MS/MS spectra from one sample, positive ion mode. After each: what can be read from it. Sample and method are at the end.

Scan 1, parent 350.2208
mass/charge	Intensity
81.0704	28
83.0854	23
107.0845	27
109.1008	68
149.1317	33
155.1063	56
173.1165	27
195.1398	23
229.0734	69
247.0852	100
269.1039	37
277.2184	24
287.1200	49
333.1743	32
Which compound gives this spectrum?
By mass alone: 149.1317 C11H17+, 109.1008 C8H13+, 83.0854 C6H11+, 81.0704 C6H9+. tR 5.2 min.

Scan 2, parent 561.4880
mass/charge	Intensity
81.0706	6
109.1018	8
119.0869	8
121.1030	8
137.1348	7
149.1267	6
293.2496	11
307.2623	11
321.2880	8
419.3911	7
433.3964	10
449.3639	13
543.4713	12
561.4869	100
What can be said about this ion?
Best ion formula, uncertain: C36H65O4+. tR 7.4 min.

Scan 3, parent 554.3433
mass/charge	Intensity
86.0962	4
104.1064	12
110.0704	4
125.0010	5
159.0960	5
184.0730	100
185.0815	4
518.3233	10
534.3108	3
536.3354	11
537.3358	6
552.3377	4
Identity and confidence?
Likely formula C26H52NO9P ([M+H]+, ion C26H53NO9P+). Likely class: Glycerophospholipids. Estimated probability 0.96. tR 5.1 min.
Chance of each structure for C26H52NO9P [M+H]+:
CC(=O)OC(COCCCCCCCCCCCCCCCC(=O)O)COP(=O)([O-])OCC[N+](C)(C)C (0.09)
other (0.91)
Fragment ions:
536.3354 C26H51NO8P+ loss of H2O
518.3233 C26H49NO7P+ loss of 2 H2O
185.0815 C9H13O4+
184.0730 C5H15NO4P+
104.1064 C5H14NO+

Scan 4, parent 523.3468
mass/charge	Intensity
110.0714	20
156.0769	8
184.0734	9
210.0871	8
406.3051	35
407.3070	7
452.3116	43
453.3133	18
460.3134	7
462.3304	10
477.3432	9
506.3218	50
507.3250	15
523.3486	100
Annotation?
Precursor loses NH3 to 506.3218, CH2O2 to 477.3432. tR 4.9 min.

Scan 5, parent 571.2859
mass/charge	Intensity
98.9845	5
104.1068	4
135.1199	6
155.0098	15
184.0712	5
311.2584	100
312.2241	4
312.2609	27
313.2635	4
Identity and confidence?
A weak lead: LPI 16:1, C25H47O12P, [M+H]+. Estimated probability 0.62. tR 6.3 min.
Fragment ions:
311.2584 C19H35O3+
155.0098 C3H8O5P+
98.9845 H4O4P+

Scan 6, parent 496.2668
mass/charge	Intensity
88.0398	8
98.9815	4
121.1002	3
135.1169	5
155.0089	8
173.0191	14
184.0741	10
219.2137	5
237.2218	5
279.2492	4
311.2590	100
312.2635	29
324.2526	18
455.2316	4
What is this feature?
A weak lead: LPS 16:1, C22H42NO9P, [M+H]+. Estimated probability 0.65. tR 6.4 min.
Fragment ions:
324.2526 C19H34NO3+ loss of C3H9O6P
311.2590 C19H35O3+ loss of C3H8NO6P
237.2218 C16H29O+
184.0741 C5H15NO4P+
135.1169 C10H15+
88.0398 C3H6NO2+

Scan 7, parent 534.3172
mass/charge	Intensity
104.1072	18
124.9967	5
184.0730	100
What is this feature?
A weak lead: PC 18:2, C26H48NO8P, [M+H]+. Estimated probability 0.58. tR 6.1 min.
Fragment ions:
184.0730 C5H15NO4P+
104.1072 C5H14NO+

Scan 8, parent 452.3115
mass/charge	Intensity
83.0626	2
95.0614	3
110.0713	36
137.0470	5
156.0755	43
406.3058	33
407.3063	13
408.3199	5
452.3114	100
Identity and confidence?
Best ion formula, uncertain: C24H42N3O5+. The call may need more than this one scan. Estimated probability 0.59. tR 5.0 min.
Chance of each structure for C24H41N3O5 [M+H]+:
O=C(O)CCCCCCCCCCCCCCCCC(=O)NC(Cc1cnc[nH]1)C(=O)O (in silico) (0.06)
O=C(CCCCCCCC1OC1CCCCCCCCO)NC(Cc1cnc[nH]1)C(=O)O (in silico) (0.04)
other (0.90)
Fragment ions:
452.3114 precursor
406.3058 C23H40N3O3+ loss of CH2O2
137.0470 C7H7NO2+•
110.0713 C5H8N3+
95.0614 C5H7N2+

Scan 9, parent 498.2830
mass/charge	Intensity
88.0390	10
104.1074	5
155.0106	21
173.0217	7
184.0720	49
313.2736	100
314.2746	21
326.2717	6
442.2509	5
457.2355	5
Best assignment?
A weak lead: LPS 16:0, C22H44NO9P, [M+H]+. Estimated probability 0.68. tR 6.9 min.
Fragment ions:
313.2736 C19H37O3+ loss of C3H8NO6P
173.0217 C3H10O6P+
155.0106 C3H8O5P+
104.1074 C5H14NO+
88.0390 C3H6NO2+

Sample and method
Source given for the study: food metagenome
MS platform: maXis
Preparation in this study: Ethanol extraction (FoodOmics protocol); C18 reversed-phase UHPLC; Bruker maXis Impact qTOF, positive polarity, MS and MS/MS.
Sample: extract: ethanol; material: beef; method: C18 reversed-phase UHPLC, maXis Impact, positive mode
Data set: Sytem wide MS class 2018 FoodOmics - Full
